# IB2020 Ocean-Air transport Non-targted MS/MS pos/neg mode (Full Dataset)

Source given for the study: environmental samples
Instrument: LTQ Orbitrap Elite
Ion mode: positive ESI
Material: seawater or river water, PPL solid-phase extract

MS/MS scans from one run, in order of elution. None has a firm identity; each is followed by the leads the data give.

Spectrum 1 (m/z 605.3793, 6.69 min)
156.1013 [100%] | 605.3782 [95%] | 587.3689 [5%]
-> Tentative composition C33H53N2O8+.
Assigned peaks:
m/z 605.3782 C33H53N2O8+ (precursor)
m/z 156.1013 C8H14NO2+

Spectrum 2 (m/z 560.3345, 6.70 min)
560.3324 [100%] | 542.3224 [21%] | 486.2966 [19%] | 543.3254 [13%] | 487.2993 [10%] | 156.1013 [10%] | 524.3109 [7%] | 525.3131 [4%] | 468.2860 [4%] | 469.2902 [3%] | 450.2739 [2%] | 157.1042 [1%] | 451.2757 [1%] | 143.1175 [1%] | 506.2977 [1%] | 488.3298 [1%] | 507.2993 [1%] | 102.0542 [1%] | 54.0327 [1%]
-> Precursor loses H2O to 542.3224, 2 H2O to 524.3109. Fragments with one fitting formula: 156.1013 C8H14NO2+, 143.1175 C7H15N2O+. Formula: undetermined. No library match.

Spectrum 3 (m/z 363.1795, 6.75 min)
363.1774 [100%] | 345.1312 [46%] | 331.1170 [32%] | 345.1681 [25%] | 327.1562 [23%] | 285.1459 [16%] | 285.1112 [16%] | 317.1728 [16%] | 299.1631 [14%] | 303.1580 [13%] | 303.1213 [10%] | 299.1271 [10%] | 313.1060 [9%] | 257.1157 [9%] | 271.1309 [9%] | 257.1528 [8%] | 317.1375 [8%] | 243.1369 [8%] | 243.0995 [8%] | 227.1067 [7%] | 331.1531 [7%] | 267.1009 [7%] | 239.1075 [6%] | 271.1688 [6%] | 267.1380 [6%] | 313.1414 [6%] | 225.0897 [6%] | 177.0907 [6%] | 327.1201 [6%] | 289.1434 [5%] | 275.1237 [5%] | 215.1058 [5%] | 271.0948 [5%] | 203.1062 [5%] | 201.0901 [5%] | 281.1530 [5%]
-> Ion C20H27O6+, likely [M+H]+ of C20H26O6; structure open.
Assigned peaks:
m/z 363.1774 C20H27O6+ (precursor)
m/z 345.1681 C20H25O5+ (H2O lost)
m/z 331.1531 C19H23O5+ (CH4O lost)
m/z 317.1728 C19H25O4+ (CH2O2 lost)
m/z 317.1375 C18H21O5+ (C2H6O lost)
m/z 313.1414 C19H21O4+ (CH6O2 lost)
m/z 303.1580 C18H23O4+ (C2H4O2 lost)
m/z 303.1213 C17H19O5+ (C3H8O lost)
m/z 299.1631 C19H23O3+ (CH2O2 + H2O lost)
m/z 299.1271 C18H19O4+ (C2H8O2 lost)
m/z 285.1112 C17H17O4+ (C3H10O2 lost)
m/z 281.1530 C19H21O2+ (CH6O4 lost)
m/z 271.1688 C18H23O2+ (C2H4O4 lost)
m/z 271.1309 C17H19O3+ (C3H8O3 lost)
m/z 267.1009 C17H15O3+ (C3H12O3 lost)
m/z 257.1528 C17H21O2+
m/z 257.1157 C16H17O3+
m/z 243.1369 C16H19O2+
m/z 243.0995 C15H15O3+
m/z 215.1058 C14H15O2+
m/z 203.1062 C13H15O2+
m/z 201.0901 C13H13O2+
m/z 177.0907 C11H13O2+

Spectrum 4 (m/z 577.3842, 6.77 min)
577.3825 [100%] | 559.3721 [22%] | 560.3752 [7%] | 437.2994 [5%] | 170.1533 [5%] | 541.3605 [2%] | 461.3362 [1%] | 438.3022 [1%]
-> Tentative composition C32H53N2O7+.
Assigned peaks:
m/z 577.3825 C32H53N2O7+ (precursor)
m/z 559.3721 C32H51N2O6+ (H2O lost)
m/z 541.3605 C32H49N2O5+ (2 H2O lost)
m/z 461.3362 C27H45N2O4+
m/z 437.2994 C24H41N2O5+
m/z 170.1533 C10H20NO+

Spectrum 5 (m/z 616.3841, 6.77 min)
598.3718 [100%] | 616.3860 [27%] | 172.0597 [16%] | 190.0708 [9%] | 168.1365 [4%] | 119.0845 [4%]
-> Tentative composition C35H54NO8+.
Assigned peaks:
m/z 616.3860 C35H54NO8+ (precursor)
m/z 598.3718 C35H52NO7+ (H2O lost)
m/z 190.0708 C7H12NO5+
m/z 172.0597 C7H10NO4+
m/z 119.0845 C9H11+

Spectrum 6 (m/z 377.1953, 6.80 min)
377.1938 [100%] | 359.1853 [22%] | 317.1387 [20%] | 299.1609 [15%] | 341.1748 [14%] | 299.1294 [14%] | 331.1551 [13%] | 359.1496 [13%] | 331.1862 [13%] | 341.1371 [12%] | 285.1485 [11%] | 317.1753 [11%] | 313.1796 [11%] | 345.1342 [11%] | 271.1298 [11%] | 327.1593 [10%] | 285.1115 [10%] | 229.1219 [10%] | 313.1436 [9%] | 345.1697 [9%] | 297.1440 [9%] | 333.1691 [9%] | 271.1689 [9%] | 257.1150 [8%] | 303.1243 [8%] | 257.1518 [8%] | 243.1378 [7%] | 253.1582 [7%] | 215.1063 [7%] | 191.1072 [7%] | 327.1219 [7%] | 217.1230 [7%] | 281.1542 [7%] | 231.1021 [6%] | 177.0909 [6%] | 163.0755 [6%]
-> Ion C21H29O6+, likely [M+H]+ of C21H28O6; structure open.

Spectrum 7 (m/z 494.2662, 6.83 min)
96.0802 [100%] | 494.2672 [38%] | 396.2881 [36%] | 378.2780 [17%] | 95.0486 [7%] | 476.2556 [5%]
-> Precursor loses H3PO4 to 396.2881. Fragments with one fitting formula: 96.0802 C6H10N+, 95.0486 C6H7O+. Formula: undetermined. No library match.

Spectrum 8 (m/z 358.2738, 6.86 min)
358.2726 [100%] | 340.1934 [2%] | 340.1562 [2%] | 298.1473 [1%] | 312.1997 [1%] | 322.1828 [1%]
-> Tentative composition C23H36NO2+. This scan alone may not settle the call.
